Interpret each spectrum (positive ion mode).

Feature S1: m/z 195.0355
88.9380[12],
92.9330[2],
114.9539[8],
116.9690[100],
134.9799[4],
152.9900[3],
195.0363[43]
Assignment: Likely inorganic or metal-containing ion. It comes off at 6.9 min.

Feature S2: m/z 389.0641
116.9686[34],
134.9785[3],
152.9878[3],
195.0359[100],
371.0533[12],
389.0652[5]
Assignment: The ion at 195.0359 would be the monomer if this is a proton-bound dimer. Precursor loses H2O to 371.0533. It comes off at 7.0 min.

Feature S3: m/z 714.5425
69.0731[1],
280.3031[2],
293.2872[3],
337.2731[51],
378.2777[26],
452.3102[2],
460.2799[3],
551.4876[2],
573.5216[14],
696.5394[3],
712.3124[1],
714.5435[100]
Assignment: Best ion formula, uncertain: C40H77NO7P+. It comes off at 7.0 min.
Peak assignments: 714.5435 C40H77NO7P+ precursor; 573.5216 C38H69O3+; 337.2731 C21H37O3+

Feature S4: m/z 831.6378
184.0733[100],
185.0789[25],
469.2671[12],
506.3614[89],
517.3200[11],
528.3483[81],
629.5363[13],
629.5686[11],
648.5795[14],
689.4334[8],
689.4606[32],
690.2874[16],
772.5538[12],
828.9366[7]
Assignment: Tentatively the lipid SM 44:7;O2 (C49H87N2O6P, [M+H]+). It comes off at 7.0 min.
Peak assignments: 629.5363 C36H74N2O4P+; 517.3200 C29H46N2O4P+; 506.3614 C26H53NO6P+; 184.0733 C5H15NO4P+

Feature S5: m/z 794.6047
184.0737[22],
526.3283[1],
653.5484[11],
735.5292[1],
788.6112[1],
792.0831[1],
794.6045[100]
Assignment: Ion C46H85NO7P+, likely [M+H]+ of C46H84NO7P; structure open. It comes off at 7.1 min.
Peak assignments: 794.6045 C46H85NO7P+ precursor; 735.5292 C43H76O7P+ (C3H9N lost); 184.0737 C5H15NO4P+

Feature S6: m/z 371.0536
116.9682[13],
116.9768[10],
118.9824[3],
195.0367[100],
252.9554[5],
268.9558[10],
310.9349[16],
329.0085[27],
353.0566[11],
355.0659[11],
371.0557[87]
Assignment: Likely metal adduct ion. This scan alone may not settle the call. It comes off at 7.2 min.

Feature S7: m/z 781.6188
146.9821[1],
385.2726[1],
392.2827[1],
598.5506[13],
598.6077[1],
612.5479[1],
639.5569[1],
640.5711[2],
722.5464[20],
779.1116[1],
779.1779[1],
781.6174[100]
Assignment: Ion C43H87N2NaO6P+, likely [M+Na]+ of C43H87N2O6P; structure open. It comes off at 7.2 min.
Peak assignments: 781.6174 C43H87N2NaO6P+ precursor; 722.5464 C40H78NNaO6P+ (C3H9N lost); 640.5711 C42H74NO3+

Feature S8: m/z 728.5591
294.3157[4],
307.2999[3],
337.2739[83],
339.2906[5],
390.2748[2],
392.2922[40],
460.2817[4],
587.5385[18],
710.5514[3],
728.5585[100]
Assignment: Tentatively the lipid PE O-36:3 (C41H78NO7P, [M+H]+). It comes off at 7.2 min.
Peak assignments: 728.5585 C41H79NO7P+ precursor; 587.5385 C39H71O3+; 460.2817 C23H43NO6P+; 392.2922 C20H43NO4P+; 339.2906 C21H39O3+; 337.2739 C21H37O3+; 294.3157 C20H40N+

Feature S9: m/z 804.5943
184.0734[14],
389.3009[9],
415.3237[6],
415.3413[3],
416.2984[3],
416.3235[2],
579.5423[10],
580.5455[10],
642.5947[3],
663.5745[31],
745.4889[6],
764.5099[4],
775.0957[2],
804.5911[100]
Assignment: Best ion formula, uncertain: C47H83NO7P+. This scan alone may not settle the call. It comes off at 7.3 min.
Peak assignments: 804.5911 C47H83NO7P+ precursor; 663.5745 C45H75O3+; 580.5455 C40H70NO+; 184.0734 C5H15NO4P+

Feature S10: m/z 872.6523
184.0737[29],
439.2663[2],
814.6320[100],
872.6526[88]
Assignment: Best ion formula, uncertain: C52H91NO7P+. This scan alone may not settle the call. It comes off at 7.3 min.

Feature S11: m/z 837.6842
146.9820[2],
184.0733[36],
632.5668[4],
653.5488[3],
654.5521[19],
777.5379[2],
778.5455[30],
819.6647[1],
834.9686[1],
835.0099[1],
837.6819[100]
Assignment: Likely the lipid SM 44:4;O2 (C49H93N2O6P, [M+H]+). It comes off at 7.4 min.

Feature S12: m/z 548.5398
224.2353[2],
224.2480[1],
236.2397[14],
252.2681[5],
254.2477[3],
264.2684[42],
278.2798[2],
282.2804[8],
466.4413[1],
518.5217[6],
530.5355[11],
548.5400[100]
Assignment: Composition C36H70NO2+; not identified further. This scan alone may not settle the call. It comes off at 7.4 min.
Peak assignments: 548.5400 C36H70NO2+ precursor; 282.2804 C18H36NO+; 264.2684 C18H34N+; 254.2477 C16H32NO+; 252.2681 C17H34N+

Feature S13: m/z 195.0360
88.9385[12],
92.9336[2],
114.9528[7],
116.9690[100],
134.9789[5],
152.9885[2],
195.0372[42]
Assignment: Likely inorganic or metal-containing ion. It comes off at 7.5 min.

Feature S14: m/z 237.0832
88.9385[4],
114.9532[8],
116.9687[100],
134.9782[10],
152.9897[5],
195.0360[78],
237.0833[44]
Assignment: Likely calcium adduct ion: CaC8H21O3S+. It comes off at 7.5 min.

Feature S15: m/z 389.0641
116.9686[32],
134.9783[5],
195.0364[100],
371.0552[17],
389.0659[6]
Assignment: The ion at 195.0364 would be the monomer if this is a proton-bound dimer. Precursor loses H2O to 371.0552. It comes off at 7.5 min.

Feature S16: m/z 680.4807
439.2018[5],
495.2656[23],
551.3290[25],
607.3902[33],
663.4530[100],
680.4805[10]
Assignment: [M+NH4]+ of C42H63O4P, probably Tris(2,4-di-tert-butylphenyl)phosphate, CC(C)(C)c1ccc(OP(=O)(Oc2ccc(C(C)(C)C)cc2C(C)(C)C)Oc2ccc(C(C)(C)C)cc2C(C)(C)C)c(C(C)(C)C)c1. It comes off at 7.6 min.
Candidates for C42H63O4P [M+NH4]+, with the chance of each: Tris(2,4-di-tert-butylphenyl)phosphate, CC(C)(C)c1ccc(OP(=O)(Oc2ccc(C(C)(C)C)cc2C(C)(C)C)Oc2ccc(C(C)(C)C)cc2C(C)(C)C)c(C(C)(C)C)c1 (0.73); tris(3,5-ditert-butylphenyl) phosphate, CC(C)(C)c1cc(OP(=O)(Oc2cc(C(C)(C)C)cc(C(C)(C)C)c2)Oc2cc(C(C)(C)C)cc(C(C)(C)C)c2)cc(C(C)(C)C)c1 (0.04); not listed (0.23)
Peak assignments: 680.4805 C42H67NO4P+ precursor; 663.4530 C42H64O4P+ (NH3 lost); 607.3902 C38H56O4P+ (C4H11N lost); 551.3290 C34H48O4P+; 495.2656 C30H40O4P+; 439.2018 C26H32O4P+

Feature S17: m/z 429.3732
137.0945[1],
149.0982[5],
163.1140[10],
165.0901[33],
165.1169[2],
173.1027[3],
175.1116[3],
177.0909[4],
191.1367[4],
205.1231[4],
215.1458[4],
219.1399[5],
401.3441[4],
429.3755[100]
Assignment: Composition C29H49O2+; not identified further. This scan alone may not settle the call. It comes off at 7.6 min.

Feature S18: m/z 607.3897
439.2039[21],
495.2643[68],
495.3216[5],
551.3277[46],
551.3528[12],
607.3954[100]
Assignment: Best ion formula, uncertain: C38H56O4P+. It comes off at 7.6 min.
Candidates for C38H55O4P [M+H]+, with the chance of each: CC(C)(C)c1ccc(OP(=O)(Oc2ccc(C(C)(C)C)cc2C(C)(C)C)Oc2ccc(C(C)(C)C)cc2C(C)(C)C)cc1 (in silico) (0.14); not listed (0.86)
Peak assignments: 607.3954 C38H56O4P+ precursor; 551.3277 C34H48O4P+ (C4H8 lost); 495.2643 C30H40O4P+; 439.2039 C26H32O4P+

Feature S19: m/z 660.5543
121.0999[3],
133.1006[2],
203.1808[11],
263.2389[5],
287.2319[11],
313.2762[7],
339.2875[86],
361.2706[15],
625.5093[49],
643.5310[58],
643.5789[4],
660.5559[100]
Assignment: Composition C41H74NO5+; not identified further. It comes off at 7.6 min.

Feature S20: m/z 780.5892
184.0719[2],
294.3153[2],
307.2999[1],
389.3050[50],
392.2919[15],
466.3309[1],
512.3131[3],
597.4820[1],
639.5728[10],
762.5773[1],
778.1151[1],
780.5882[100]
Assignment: Tentatively the lipid PE O-40:5 (C45H82NO7P, [M+H]+). It comes off at 7.6 min.
Peak assignments: 780.5882 C45H83NO7P+ precursor; 639.5728 C43H75O3+; 512.3131 C27H47NO6P+; 392.2919 C20H43NO4P+; 389.3050 C25H41O3+

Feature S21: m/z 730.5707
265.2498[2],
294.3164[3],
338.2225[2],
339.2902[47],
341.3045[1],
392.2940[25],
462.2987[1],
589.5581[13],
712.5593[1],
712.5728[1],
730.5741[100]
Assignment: Tentatively the lipid PE O-36:2 (C41H80NO7P, [M+H]+). It comes off at 7.7 min.
Peak assignments: 730.5741 C41H81NO7P+ precursor; 589.5581 C39H73O3+; 339.2902 C21H39O3+; 294.3164 C20H40N+

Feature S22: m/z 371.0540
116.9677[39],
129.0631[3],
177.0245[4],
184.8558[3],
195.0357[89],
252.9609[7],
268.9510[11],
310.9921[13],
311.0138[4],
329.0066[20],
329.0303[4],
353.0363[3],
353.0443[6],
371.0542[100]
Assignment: Likely metal adduct ion. It comes off at 7.7 min.

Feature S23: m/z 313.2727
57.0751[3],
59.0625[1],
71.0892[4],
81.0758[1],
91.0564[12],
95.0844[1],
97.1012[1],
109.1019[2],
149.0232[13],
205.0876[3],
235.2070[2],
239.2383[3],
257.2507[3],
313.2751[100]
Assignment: Composition C19H37O3+; not identified further. Possibly formed in the source. It comes off at 7.9 min.

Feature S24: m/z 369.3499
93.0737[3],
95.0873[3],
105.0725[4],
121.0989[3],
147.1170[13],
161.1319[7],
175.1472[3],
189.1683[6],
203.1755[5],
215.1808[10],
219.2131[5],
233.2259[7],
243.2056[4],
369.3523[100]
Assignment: Composition C27H45+; not identified further. This scan alone may not settle the call. It comes off at 8.0 min.

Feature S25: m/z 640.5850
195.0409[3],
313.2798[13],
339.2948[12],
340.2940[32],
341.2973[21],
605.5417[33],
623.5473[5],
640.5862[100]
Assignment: Best ion formula, uncertain: C39H78NO5+. This scan alone may not settle the call. It comes off at 8.0 min.

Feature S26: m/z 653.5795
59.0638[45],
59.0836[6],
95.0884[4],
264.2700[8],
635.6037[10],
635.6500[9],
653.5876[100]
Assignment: Best ion formula, uncertain: C39H77N2O5+. Another ion of the same compound would help confirm this. It comes off at 8.0 min.

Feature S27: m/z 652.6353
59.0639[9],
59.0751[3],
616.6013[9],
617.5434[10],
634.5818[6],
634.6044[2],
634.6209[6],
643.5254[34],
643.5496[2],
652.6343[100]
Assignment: Likely inorganic or metal-containing ion. It comes off at 8.0 min.

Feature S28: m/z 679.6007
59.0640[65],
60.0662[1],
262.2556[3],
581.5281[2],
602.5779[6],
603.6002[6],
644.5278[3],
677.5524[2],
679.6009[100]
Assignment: Best ion formula, uncertain: C41H79N2O5+. Another ion of the same compound would help confirm this. It comes off at 8.1 min.

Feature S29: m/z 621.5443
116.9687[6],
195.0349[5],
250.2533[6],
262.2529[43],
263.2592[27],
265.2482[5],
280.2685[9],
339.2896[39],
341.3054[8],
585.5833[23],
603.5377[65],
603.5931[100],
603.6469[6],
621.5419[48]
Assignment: Best ion formula, uncertain: C39H73O5+. Much of the strong signal is not assigned to this ion. It comes off at 8.1 min.

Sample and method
Sample origin: Homo sapiens
Study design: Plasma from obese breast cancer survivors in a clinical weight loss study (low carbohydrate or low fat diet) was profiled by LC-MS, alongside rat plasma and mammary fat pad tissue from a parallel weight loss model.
Run details: material: plasma; method: QTOF positive mode
Project: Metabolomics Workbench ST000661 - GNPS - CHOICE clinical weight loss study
